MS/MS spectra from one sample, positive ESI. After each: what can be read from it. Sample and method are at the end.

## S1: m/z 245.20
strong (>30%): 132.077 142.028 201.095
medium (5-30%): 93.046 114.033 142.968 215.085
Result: Likely inorganic or metal-containing ion. A better scan would help confirm this. RT = 69 s

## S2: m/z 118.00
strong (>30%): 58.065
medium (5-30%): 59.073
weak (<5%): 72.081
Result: Likely inorganic or metal-containing ion. A better scan would help confirm this. RT = 68 s

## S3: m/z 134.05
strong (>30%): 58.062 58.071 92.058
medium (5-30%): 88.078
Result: Likely inorganic or metal-containing ion. A better scan would help confirm this. RT = 67 s

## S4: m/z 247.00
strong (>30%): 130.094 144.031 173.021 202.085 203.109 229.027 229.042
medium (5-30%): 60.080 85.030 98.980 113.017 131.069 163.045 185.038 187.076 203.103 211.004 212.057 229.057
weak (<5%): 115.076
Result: Likely inorganic or metal-containing ion. A better scan would help confirm this. RT = 67 s

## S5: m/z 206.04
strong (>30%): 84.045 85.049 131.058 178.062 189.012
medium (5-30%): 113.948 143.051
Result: Likely inorganic or metal-containing ion. A better scan would help confirm this. RT = 67 s

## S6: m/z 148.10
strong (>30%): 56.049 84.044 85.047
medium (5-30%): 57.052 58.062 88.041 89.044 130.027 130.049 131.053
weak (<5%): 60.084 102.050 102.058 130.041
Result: Likely inorganic or metal-containing ion. A better scan would help confirm this. RT = 67 s

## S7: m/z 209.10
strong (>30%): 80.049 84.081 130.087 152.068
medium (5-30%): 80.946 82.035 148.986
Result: Likely inorganic or metal-containing ion. A better scan would help confirm this. RT = 66 s

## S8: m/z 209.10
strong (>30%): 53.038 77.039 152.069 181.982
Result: Likely inorganic or metal-containing ion. A better scan would help confirm this. RT = 69 s

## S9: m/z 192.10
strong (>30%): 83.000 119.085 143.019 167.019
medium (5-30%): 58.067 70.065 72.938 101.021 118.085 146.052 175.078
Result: Likely inorganic or metal-containing ion. A better scan would help confirm this. RT = 67 s

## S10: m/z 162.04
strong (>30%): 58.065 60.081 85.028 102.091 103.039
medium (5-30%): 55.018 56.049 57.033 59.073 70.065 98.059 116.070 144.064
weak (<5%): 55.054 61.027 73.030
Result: No confident match or formula. RT = 69 s

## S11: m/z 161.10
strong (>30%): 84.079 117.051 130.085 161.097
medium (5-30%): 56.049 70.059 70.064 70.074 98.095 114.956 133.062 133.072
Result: Likely inorganic or metal-containing ion. A better scan would help confirm this. RT = 68 s

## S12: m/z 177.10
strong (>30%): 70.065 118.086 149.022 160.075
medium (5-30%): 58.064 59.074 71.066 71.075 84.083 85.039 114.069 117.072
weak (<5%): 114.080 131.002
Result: Likely inorganic or metal-containing ion. A better scan would help confirm this. RT = 68 s

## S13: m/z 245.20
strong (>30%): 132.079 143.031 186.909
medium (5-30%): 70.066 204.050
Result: Likely inorganic or metal-containing ion. A better scan would help confirm this. RT = 66 s

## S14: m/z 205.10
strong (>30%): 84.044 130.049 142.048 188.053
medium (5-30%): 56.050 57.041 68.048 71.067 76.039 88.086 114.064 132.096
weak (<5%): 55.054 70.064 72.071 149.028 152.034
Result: Likely inorganic or metal-containing ion. A better scan would help confirm this. RT = 68 s

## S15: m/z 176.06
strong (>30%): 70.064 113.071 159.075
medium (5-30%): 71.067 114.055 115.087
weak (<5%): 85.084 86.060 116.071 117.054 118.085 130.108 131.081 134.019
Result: Likely inorganic or metal-containing ion. A better scan would help confirm this. RT = 67 s

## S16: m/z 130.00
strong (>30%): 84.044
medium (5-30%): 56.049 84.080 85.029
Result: Likely inorganic or metal-containing ion. A better scan would help confirm this. RT = 68 s

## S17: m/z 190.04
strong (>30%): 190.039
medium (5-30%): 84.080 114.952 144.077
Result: Likely inorganic or metal-containing ion. A better scan would help confirm this. RT = 67 s

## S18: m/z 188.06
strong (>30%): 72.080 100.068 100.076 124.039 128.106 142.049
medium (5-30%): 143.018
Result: Likely inorganic or metal-containing ion. A better scan would help confirm this. RT = 67 s

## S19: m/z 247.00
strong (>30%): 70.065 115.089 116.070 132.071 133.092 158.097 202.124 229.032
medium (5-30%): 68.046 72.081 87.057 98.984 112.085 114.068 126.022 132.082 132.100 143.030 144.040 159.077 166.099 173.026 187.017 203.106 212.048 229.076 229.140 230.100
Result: Likely inorganic or metal-containing ion. A better scan would help confirm this. RT = 69 s

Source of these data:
Organism or sample type: Mus musculus
Mass spectrometer: ABI Sciex 5600 TripleTOF
Material: serum
Genotype: wild type
Treatment: PCB126
This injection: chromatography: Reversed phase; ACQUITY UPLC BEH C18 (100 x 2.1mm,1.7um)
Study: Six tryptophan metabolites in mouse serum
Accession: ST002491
